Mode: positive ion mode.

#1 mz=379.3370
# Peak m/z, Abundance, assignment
57.0692, 49, C4H9+
69.0692, 67, C5H9+
83.0849, 45, C6H11+
125.1316, 94, C9H17+ from *C(C)C=CC(C)C(C)C
133.1006, 12, C10H13+
145.1004, 13, C11H13+
159.1157, 20, C12H15+
199.1472, 11, C15H19+
201.1649, 10, 
215.1774, 12, C16H23+
253.1949, 44, C19H25+
255.2102, 11, C19H27+
309.2570, 24, C23H33+ (C5H10 lost)
379.3363, 100, C28H43+ (precursor)
Which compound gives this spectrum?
Likely Ergosterol, CC(C)C(C)C=CC(C)C1CCC2C3=CC=C4CC(O)CCC4(C)C3CCC21C (C28H44O, [M+H-H2O]+). Likely class: Steroids and steroid derivatives. It comes off at 9.0 min.
Possible structures for C28H44O [M+H-H2O]+ (probability): Ergosterol, CC(C)C(C)C=CC(C)C1CCC2C3=CC=C4CC(O)CCC4(C)C3CCC21C: 70%; other: 30%

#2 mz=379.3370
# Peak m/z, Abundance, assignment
55.0534, 13, C4H7+
57.0693, 21, C4H9+
67.0536, 9, C5H7+
69.0693, 100, C5H9+
81.0699, 13, C6H9+
83.0846, 11, C6H11+
91.0534, 11, C7H7+
93.0693, 14, C7H9+
95.0844, 10, C7H11+
105.0690, 13, C8H9+
121.1005, 11, C9H13+
143.0845, 9, C11H11+
145.1009, 11, C11H13+
159.1162, 12, C12H15+
Which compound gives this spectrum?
Ion formula C28H43+; adduct and structure open. This scan alone may not settle the call. It comes off at 9.0 min.
Possible structures (probability): Ergosterol, CC(C)C(C)C=CC(C)C1CCC2C3=CC=C4CC(O)CCC4(C)C3CCC21C as [M+H-H2O]+: 23%; CC(C)C(C)C=CC(C)C1CCC2C3C(O)C=C4CC(O)CCC4(C)C3CCC12C as [M+H-2H2O]+: 7%; CC1=C(C=CC2=CCCC3(C)C2CCC3C(C)C=CC(C)C(C)C)CC(O)CC1 as [M+H-H2O]+: 4%; ergosta-7,22-diene-3beta,6beta-diol, CC(C)C(C)C=CC(C)C1CCC2C3=CC(O)C4CC(O)CCC4(C)C3CCC21C as [M+H-2H2O]+: 3%; other: 63%

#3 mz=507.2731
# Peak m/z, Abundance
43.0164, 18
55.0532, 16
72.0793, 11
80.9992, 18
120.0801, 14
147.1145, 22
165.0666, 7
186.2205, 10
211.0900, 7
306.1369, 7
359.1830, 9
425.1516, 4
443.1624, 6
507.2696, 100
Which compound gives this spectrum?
Small ions: 120.0801 C8H10N+, 55.0532 C4H7+. Commonly read as 120.0801 (phenylalanine immonium), though other structures fit. It comes off at 9.0 min.

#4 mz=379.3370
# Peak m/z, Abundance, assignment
57.0692, 27, C4H9+
69.0693, 100, C5H9+
83.0855, 32, C6H11+
107.0845, 12, C8H11+
125.1320, 64, C9H17+ from *C(C)C=CC(C)C(C)C
131.0862, 8, C10H11+
133.1004, 10, C10H13+
145.1003, 19, C11H13+
159.1165, 26, C12H15+
199.1479, 11, C15H19+
253.1945, 27, C19H25+
295.2404, 13, C22H31+ (C6H12 lost)
309.2574, 25, C23H33+ (C5H10 lost)
379.3357, 96, C28H43+ (precursor)
Best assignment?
Likely Ergosterol, CC(C)C(C)C=CC(C)C1CCC2C3=CC=C4CC(O)CCC4(C)C3CCC21C (C28H44O, [M+H-H2O]+). It comes off at 9.1 min.
Possible structures for C28H44O [M+H-H2O]+ (probability): Ergosterol, CC(C)C(C)C=CC(C)C1CCC2C3=CC=C4CC(O)CCC4(C)C3CCC21C: 71%; other: 29%

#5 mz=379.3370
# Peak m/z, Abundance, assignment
41.0379, 13, C3H5+
55.0537, 15, C4H7+
57.0693, 18, C4H9+
69.0693, 100, C5H9+
81.0695, 9, C6H9+
83.0851, 12, C6H11+
91.0530, 6, C7H7+
93.0695, 5, C7H9+
95.0846, 10, C7H11+
105.0692, 7, C8H9+
107.0848, 8, C8H11+
117.0697, 5, C9H9+
131.0850, 6, C10H11+
145.1014, 6, C11H13+
Annotation?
Ion formula C28H43+; adduct and structure open. This scan alone may not settle the call. It comes off at 9.1 min.
Possible structures (probability): Ergosterol, CC(C)C(C)C=CC(C)C1CCC2C3=CC=C4CC(O)CCC4(C)C3CCC21C as [M+H-H2O]+: 23%; CC(C)C(C)C=CC(C)C1CCC2C3C(O)C=C4CC(O)CCC4(C)C3CCC12C as [M+H-2H2O]+: 7%; CC1=C(C=CC2=CCCC3(C)C2CCC3C(C)C=CC(C)C(C)C)CC(O)CC1 as [M+H-H2O]+: 4%; ergosta-7,22-diene-3beta,6beta-diol, CC(C)C(C)C=CC(C)C1CCC2C3=CC(O)C4CC(O)CCC4(C)C3CCC21C as [M+H-2H2O]+: 3%; other: 63%

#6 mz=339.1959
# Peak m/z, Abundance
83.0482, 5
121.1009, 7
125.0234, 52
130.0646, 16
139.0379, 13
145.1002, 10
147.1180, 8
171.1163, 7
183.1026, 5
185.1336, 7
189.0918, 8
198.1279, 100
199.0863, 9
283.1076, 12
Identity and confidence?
Ion formula C22H27O3+; adduct and structure open. This scan alone may not settle the call. Much of the strong signal is not assigned to this ion. It comes off at 9.1 min.

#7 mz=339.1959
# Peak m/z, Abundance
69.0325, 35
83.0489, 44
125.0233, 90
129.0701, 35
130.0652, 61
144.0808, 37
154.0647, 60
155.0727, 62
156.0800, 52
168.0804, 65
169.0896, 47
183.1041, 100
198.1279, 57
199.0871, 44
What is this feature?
Tentative composition C22H27O3+. Much of the strong signal is not assigned to this ion. It comes off at 9.1 min.

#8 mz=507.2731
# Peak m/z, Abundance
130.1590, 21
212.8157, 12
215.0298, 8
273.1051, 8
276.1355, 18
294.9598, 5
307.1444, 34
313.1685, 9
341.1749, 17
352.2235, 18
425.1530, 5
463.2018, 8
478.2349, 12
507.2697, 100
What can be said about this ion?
Tentative composition C29H40NaO6+. This scan alone may not settle the call. It comes off at 9.1 min.

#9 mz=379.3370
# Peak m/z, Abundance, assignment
57.0691, 23, C4H9+
69.0690, 72, C5H9+
71.0853, 8, C5H11+ from *C(C)C(C)C
83.0847, 33, C6H11+
109.1005, 9, C8H13+
125.1320, 55, C9H17+ from *C(C)C=CC(C)C(C)C
133.0995, 13, C10H13+
145.1007, 11, C11H13+
159.1168, 9, C12H15+
253.1945, 27, C19H25+
255.2104, 11, C19H27+
295.2434, 11, 
309.2573, 18, C23H33+ (C5H10 lost)
379.3357, 100, C28H43+ (precursor)
What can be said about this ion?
Likely Ergosterol, CC(C)C(C)C=CC(C)C1CCC2C3=CC=C4CC(O)CCC4(C)C3CCC21C (C28H44O, [M+H-H2O]+). It comes off at 9.1 min.
Possible structures for C28H44O [M+H-H2O]+ (probability): Ergosterol, CC(C)C(C)C=CC(C)C1CCC2C3=CC=C4CC(O)CCC4(C)C3CCC21C: 70%; other: 30%

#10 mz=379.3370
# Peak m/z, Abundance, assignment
41.0379, 22, C3H5+
43.0531, 8, C3H7+
55.0535, 13, C4H7+
57.0692, 29, C4H9+
67.0538, 10, C5H7+
69.0691, 100, C5H9+
79.0536, 9, C6H7+
81.0693, 18, C6H9+
83.0849, 13, C6H11+
93.0690, 10, C7H9+
95.0842, 9, C7H11+
105.0690, 9, C8H9+
143.0844, 7, C11H11+
159.1159, 17, C12H15+
What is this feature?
Ion formula C28H43+; adduct and structure open. This scan alone may not settle the call. It comes off at 9.1 min.
Possible structures (probability): Ergosterol, CC(C)C(C)C=CC(C)C1CCC2C3=CC=C4CC(O)CCC4(C)C3CCC21C as [M+H-H2O]+: 23%; CC(C)C(C)C=CC(C)C1CCC2C3C(O)C=C4CC(O)CCC4(C)C3CCC12C as [M+H-2H2O]+: 7%; CC1=C(C=CC2=CCCC3(C)C2CCC3C(C)C=CC(C)C(C)C)CC(O)CC1 as [M+H-H2O]+: 4%; ergosta-7,22-diene-3beta,6beta-diol, CC(C)C(C)C=CC(C)C1CCC2C3=CC(O)C4CC(O)CCC4(C)C3CCC21C as [M+H-2H2O]+: 3%; other: 63%

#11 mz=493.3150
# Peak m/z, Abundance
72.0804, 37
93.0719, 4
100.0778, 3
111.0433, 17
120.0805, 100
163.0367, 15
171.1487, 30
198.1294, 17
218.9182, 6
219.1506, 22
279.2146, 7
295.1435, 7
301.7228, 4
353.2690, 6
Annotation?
Small ions: 120.0805 C8H10N+, 72.0804 C4H10N+. Commonly read as 120.0805 (phenylalanine immonium), though other structures fit. It comes off at 9.1 min.

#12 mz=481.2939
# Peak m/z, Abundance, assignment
99.0808, 8, C6H11O+
122.0320, 19, 
179.1112, 17, 
189.9790, 3, 
214.1440, 6, 
327.8115, 7, 
355.2250, 100, 
356.2308, 6, 
359.6964, 6, 
481.2891, 38, C28H42NaO5+ (precursor)
Best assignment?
Ion C28H42NaO5+, likely [M+Na]+ of C28H42O5; structure open. This scan alone may not settle the call. It comes off at 9.1 min.
Possible structures for C28H42O5 [M+Na]+ (probability): Chaxine B, CC(C)C(C)C=CC(C)C1CCC2C(=CC(=O)OC3(C)CCC(O)CC3=O)C(=O)CCC21C: 29%; other: 71%

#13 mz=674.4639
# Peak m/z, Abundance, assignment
267.1193, 5, 
323.1831, 5, C18H27O5+
337.1544, 7, 
338.1566, 10, C17H24NO6+
471.2357, 10, 
489.2448, 14, C27H37O8+
527.2982, 20, 
545.3103, 100, C31H45O8+
576.5038, 7, 
583.3616, 14, 
601.3754, 42, C35H53O8+ (C4H11N lost)
639.4307, 10, 
657.4370, 22, C39H61O8+ (NH3 lost)
674.4620, 80, C39H64NO8+ (precursor)
What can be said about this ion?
[M+NH4]+ of C39H60O8; best candidate, uncertain: CC(C)(C)c1cc(CCC(=O)OCC(CO)(CO)COC(=O)CCc2cc(C(C)(C)C)c(O)c(C(C)(C)C)c2)cc(C(C)(C)C)c1O. Likely class: Benzene and substituted derivatives. This scan alone may not settle the call. It comes off at 9.1 min.
Possible structures for C39H60O8 [M+NH4]+ (probability): CC(C)(C)c1cc(CCC(=O)OCC(CO)(CO)COC(=O)CCc2cc(C(C)(C)C)c(O)c(C(C)(C)C)c2)cc(C(C)(C)C)c1O: 68%; other: 32%

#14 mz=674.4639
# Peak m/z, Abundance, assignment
163.1104, 9, C11H15O+
198.1298, 8, 
267.1214, 29, C14H19O5+
323.1861, 65, 
379.3331, 9, C28H43+
415.1743, 34, 
433.1861, 81, C23H29O8+
471.2363, 45, 
489.2481, 65, C27H37O8+
527.2994, 100, 
545.3096, 83, C31H45O8+
576.5031, 12, 
583.3615, 12, 
656.2939, 7, 
Which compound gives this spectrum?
Ion formula C39H64NO8+; adduct and structure open. It comes off at 9.1 min.

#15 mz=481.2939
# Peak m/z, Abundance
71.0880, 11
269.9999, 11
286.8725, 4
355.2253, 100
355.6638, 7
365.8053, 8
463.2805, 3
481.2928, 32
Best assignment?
Ion C28H42NaO5+, likely [M+Na]+ of C28H42O5; structure open. This scan alone may not settle the call. It comes off at 9.1 min.
Possible structures for C28H42O5 [M+Na]+ (probability): Chaxine B, CC(C)C(C)C=CC(C)C1CCC2C(=CC(=O)OC3(C)CCC(O)CC3=O)C(=O)CCC21C: 29%; other: 71%

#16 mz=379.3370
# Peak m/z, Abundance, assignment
41.0379, 14, C3H5+
57.0692, 23, C4H9+
67.0531, 24, C5H7+
69.0690, 100, C5H9+
81.0096, 9, 
81.0698, 16, C6H9+
83.0840, 24, 
91.0532, 9, C7H7+
93.0693, 8, C7H9+
105.0688, 22, C8H9+
107.0841, 14, C8H11+
143.0844, 21, C11H11+
159.1155, 20, C12H15+
184.1230, 11, C14H16+•
What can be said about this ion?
Ion formula C28H43+; adduct and structure open. Likely class: Steroids and steroid derivatives. This scan alone may not settle the call. It comes off at 9.2 min.
Possible structures (probability): Ergosterol, CC(C)C(C)C=CC(C)C1CCC2C3=CC=C4CC(O)CCC4(C)C3CCC21C as [M+H-H2O]+: 23%; CC(C)C(C)C=CC(C)C1CCC2C3C(O)C=C4CC(O)CCC4(C)C3CCC12C as [M+H-2H2O]+: 7%; CC1=C(C=CC2=CCCC3(C)C2CCC3C(C)C=CC(C)C(C)C)CC(O)CC1 as [M+H-H2O]+: 4%; ergosta-7,22-diene-3beta,6beta-diol, CC(C)C(C)C=CC(C)C1CCC2C3=CC(O)C4CC(O)CCC4(C)C3CCC21C as [M+H-2H2O]+: 3%; other: 63%

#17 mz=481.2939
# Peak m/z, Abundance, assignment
121.1011, 39, C9H13+
149.0566, 100, C7H10NaO2+
149.0902, 6, 
149.1240, 4, 
171.0811, 34, 
314.6573, 11, 
355.2251, 74, 
418.8049, 14, 
463.2753, 42, 
481.2931, 83, C28H42NaO5+ (precursor)
What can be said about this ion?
Ion C28H42NaO5+, likely [M+Na]+ of C28H42O5; structure open. This scan alone may not settle the call. It comes off at 9.2 min.
Possible structures for C28H42O5 [M+Na]+ (probability): Chaxine B, CC(C)C(C)C=CC(C)C1CCC2C(=CC(=O)OC3(C)CCC(O)CC3=O)C(=O)CCC21C: 29%; other: 71%

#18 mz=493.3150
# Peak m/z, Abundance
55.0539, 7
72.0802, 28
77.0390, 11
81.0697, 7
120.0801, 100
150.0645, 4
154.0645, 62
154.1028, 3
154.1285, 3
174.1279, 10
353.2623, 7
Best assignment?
Small ions: 174.1279 C12H16N+, 120.0801 C8H10N+, 81.0697 C6H9+, 77.0390 C6H5+, 72.0802 C4H10N+, 55.0539 C4H7+. Commonly read as 120.0801 (phenylalanine immonium), though other structures fit. It comes off at 9.2 min.

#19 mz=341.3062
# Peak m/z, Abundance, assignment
43.0543, 24, C3H7+
57.0326, 34, C3H5O+
57.0692, 95, C4H9+
67.0534, 38, C5H7+
71.0853, 100, C5H11+
81.0698, 13, C6H9+
85.0998, 85, C6H13+
95.0859, 16, C7H11+
97.0996, 27, 
123.1166, 52, C9H15+
137.1319, 24, C10H17+
151.1483, 32, C11H19+
285.2767, 13, C18H37O2+ (C3H4O lost)
341.3033, 27, C21H41O3+ (precursor)
Best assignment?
Likely the lipid MG 18:0 (C21H42O4, [M+H-H2O]+). It comes off at 9.2 min.

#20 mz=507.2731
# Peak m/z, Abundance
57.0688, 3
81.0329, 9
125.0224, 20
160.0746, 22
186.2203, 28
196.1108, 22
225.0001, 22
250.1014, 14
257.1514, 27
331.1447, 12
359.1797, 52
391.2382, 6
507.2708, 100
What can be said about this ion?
Tentative composition C29H40NaO6+. This ion alone may not settle the call. It comes off at 9.2 min.

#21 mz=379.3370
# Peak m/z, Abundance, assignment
57.0687, 12, C4H9+
69.0688, 87, C5H9+
83.0845, 21, C6H11+
109.1010, 10, C8H13+
125.1319, 60, C9H17+
143.0825, 11, 
145.1002, 10, C11H13+
159.1160, 18, C12H15+
199.1468, 9, C15H19+
253.1940, 15, C19H25+
295.2413, 11, C22H31+ (C6H12 lost)
309.2581, 18, C23H33+ (C5H10 lost)
339.1844, 8, 
379.3354, 100, C28H43+ (precursor)
Annotation?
[M+H-H2O]+ of C28H44O; best candidate, uncertain: Ergosterol, CC(C)C(C)C=CC(C)C1CCC2C3=CC=C4CC(O)CCC4(C)C3CCC21C. It comes off at 9.2 min.
Possible structures for C28H44O [M+H-H2O]+ (probability): Ergosterol, CC(C)C(C)C=CC(C)C1CCC2C3=CC=C4CC(O)CCC4(C)C3CCC21C: 69%; other: 31%

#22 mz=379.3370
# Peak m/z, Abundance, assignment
41.0382, 22, C3H5+
57.0692, 20, C4H9+
67.0529, 6, C5H7+
69.0690, 100, C5H9+
81.0696, 14, C6H9+
83.0863, 12, C6H11+
95.0849, 8, C7H11+
105.0692, 12, C8H9+
107.0838, 6, 
131.0849, 7, C10H11+
133.1005, 5, C10H13+
145.1007, 5, C11H13+
157.0994, 7, C12H13+
159.1171, 5, C12H15+
Best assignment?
Ion formula C28H43+; adduct and structure open. This scan alone may not settle the call. It comes off at 9.2 min.
Possible structures (probability): Ergosterol, CC(C)C(C)C=CC(C)C1CCC2C3=CC=C4CC(O)CCC4(C)C3CCC21C as [M+H-H2O]+: 23%; CC(C)C(C)C=CC(C)C1CCC2C3C(O)C=C4CC(O)CCC4(C)C3CCC12C as [M+H-2H2O]+: 7%; CC1=C(C=CC2=CCCC3(C)C2CCC3C(C)C=CC(C)C(C)C)CC(O)CC1 as [M+H-H2O]+: 4%; ergosta-7,22-diene-3beta,6beta-diol, CC(C)C(C)C=CC(C)C1CCC2C3=CC(O)C4CC(O)CCC4(C)C3CCC21C as [M+H-2H2O]+: 3%; other: 63%

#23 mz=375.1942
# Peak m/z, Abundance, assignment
69.0692, 100, C5H9+
157.1029, 21, 
161.1359, 4, 
162.0277, 8, 
167.0860, 26, C13H11+
223.1499, 8, 
227.0723, 11, 
269.1148, 22, 
291.1140, 6, 
375.1913, 56, C23H28NaO3+ (precursor)
Best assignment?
Ion C23H28NaO3+, likely [M+Na]+ of C23H28O3; structure open. This ion alone may not settle the call. It comes off at 9.2 min.

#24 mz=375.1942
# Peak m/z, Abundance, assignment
57.0689, 35, C4H9+
69.0692, 13, C5H9+
118.9430, 62, 
142.0767, 85, C11H10+•
142.1012, 8, 
155.0862, 25, 
179.0836, 76, 
235.1484, 100, C18H19+
291.1128, 40, 
313.7631, 4, 
What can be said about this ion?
Ion C23H28NaO3+, likely [M+Na]+ of C23H28O3; structure open. This ion alone may not settle the call. It comes off at 9.2 min.

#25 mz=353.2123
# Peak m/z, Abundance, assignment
135.1163, 13, C10H15+
139.0391, 59, C7H7O3+
161.1314, 12, C12H17+
167.0693, 20, C9H11O3+
173.1318, 25, C13H17+
174.1387, 14, C13H18+•
179.0701, 34, C10H11O3+
199.1479, 30, C15H19+
217.0849, 13, C13H13O3+
231.1017, 48, C14H15O3+
259.1309, 16, C16H19O3+ (C7H10 lost)
283.1331, 16, C18H19O3+ (C5H10 lost)
311.1664, 11, 
353.2108, 100, C23H29O3+ (precursor)
Best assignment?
Ion C23H29O3+, likely [M+H]+ of C23H28O3; structure open. It comes off at 9.2 min.
Possible structures for C23H28O3 [M+H]+ (probability): Citreomontanin, CC=C(C)C=C(C)C=C(C)C=CC=CC=Cc1oc(=O)cc(OC)c1C: 26%; Citreoviripyrone A, COc1cc(=O)oc(C=CC=CC2C(C)C3(C)C=C(C)C=C(C)C23)c1C: 19%; CCC=C(C)C=C(C)C=CC=CC=CC=Cc1oc(=O)cc(OC)c1C: 4%; other: 51%

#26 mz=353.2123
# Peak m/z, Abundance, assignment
83.0485, 19, C5H7O+
91.0534, 12, C7H7+
105.0694, 14, C8H9+
123.0794, 12, C8H11O+
125.0599, 11, C7H9O2+
131.0848, 14, C10H11+
135.1165, 21, C10H15+
139.0389, 100, C7H7O3+
145.1003, 21, C11H13+
167.0698, 18, C9H11O3+
173.1331, 16, 
179.0703, 18, C10H11O3+
203.1073, 12, C13H15O2+
231.1015, 15, C14H15O3+
Annotation?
Ion C23H29O3+, likely [M+H]+ of C23H28O3; structure open. It comes off at 9.2 min.
Possible structures for C23H28O3 [M+H]+ (probability): Citreoviripyrone A, COc1cc(=O)oc(C=CC=CC2C(C)C3(C)C=C(C)C=C(C)C23)c1C: 22%; Citreomontanin, CC=C(C)C=C(C)C=C(C)C=CC=CC=Cc1oc(=O)cc(OC)c1C: 13%; CCC=C(C)C=C(C)C=CC=CC=CC=Cc1oc(=O)cc(OC)c1C: 6%; other: 59%

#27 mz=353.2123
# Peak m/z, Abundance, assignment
41.0383, 14, C3H5+
67.0535, 18, C5H7+
83.0487, 100, C5H7O+
91.0541, 23, C7H7+
105.0693, 28, C8H9+
115.0538, 12, C9H7+
119.0848, 13, C9H11+
123.0795, 12, C8H11O+
128.0612, 18, C10H8+•
142.0772, 12, C11H10+•
143.0856, 11, C11H11+
145.1011, 10, C11H13+
158.0718, 12, C11H10O+•
191.0684, 11, C11H11O3+
Which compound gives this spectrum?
Ion C23H29O3+, likely [M+H]+ of C23H28O3; structure open. It comes off at 9.2 min.
Possible structures for C23H28O3 [M+H]+ (probability): Citreoviripyrone A, COc1cc(=O)oc(C=CC=CC2C(C)C3(C)C=C(C)C=C(C)C23)c1C: 23%; Citreomontanin, CC=C(C)C=C(C)C=C(C)C=CC=CC=Cc1oc(=O)cc(OC)c1C: 5%; COc1oc(CCC(C)=CC(C)=Cc2ccc(C)cc2)c(C)c(=O)c1C: 4%; CCC=C(C)C=C(C)C=CC=CC=CC=Cc1oc(=O)cc(OC)c1C: 4%; other: 64%

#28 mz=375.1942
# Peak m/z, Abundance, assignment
69.0693, 100, C5H9+
81.0695, 10, C6H9+
83.0844, 50, C6H11+
109.1055, 17, 
169.1022, 23, 
193.1019, 23, 
332.1834, 19, 
What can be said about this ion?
Ion C23H28NaO3+, likely [M+Na]+ of C23H28O3; structure open. This ion alone may not settle the call. It comes off at 9.2 min.

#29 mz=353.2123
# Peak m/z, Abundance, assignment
83.0486, 14, C5H7O+
135.1159, 9, C10H15+
139.0387, 84, C7H7O3+
145.1005, 11, C11H13+
147.1175, 9, 
157.1020, 12, 
167.0699, 14, C9H11O3+
173.1320, 29, C13H17+
179.0700, 16, C10H11O3+
199.1497, 9, 
231.1015, 45, C14H15O3+
259.1322, 10, C16H19O3+ (C7H10 lost)
283.1339, 11, C18H19O3+ (C5H10 lost)
353.2117, 100, C23H29O3+ (precursor)
Annotation?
Ion C23H29O3+, likely [M+H]+ of C23H28O3; structure open. It comes off at 9.2 min.
Possible structures for C23H28O3 [M+H]+ (probability): Citreomontanin, CC=C(C)C=C(C)C=C(C)C=CC=CC=Cc1oc(=O)cc(OC)c1C: 26%; Citreoviripyrone A, COc1cc(=O)oc(C=CC=CC2C(C)C3(C)C=C(C)C=C(C)C23)c1C: 19%; CCC=C(C)C=C(C)C=CC=CC=CC=Cc1oc(=O)cc(OC)c1C: 4%; other: 51%

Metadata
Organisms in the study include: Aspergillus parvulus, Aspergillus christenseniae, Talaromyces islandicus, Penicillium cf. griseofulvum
Mass spectrometer: 6545 Q-TOF LC/MS
Study design: Screening of filamentous fungi for production of quinones (toluquinone, terreic acid, anthraquinones) on several agar and liquid media. Extracts of colonies, agar or supernatant were analysed by UHPLC-DAD-QTOF MS to see which strains and media yield the quinones.
Data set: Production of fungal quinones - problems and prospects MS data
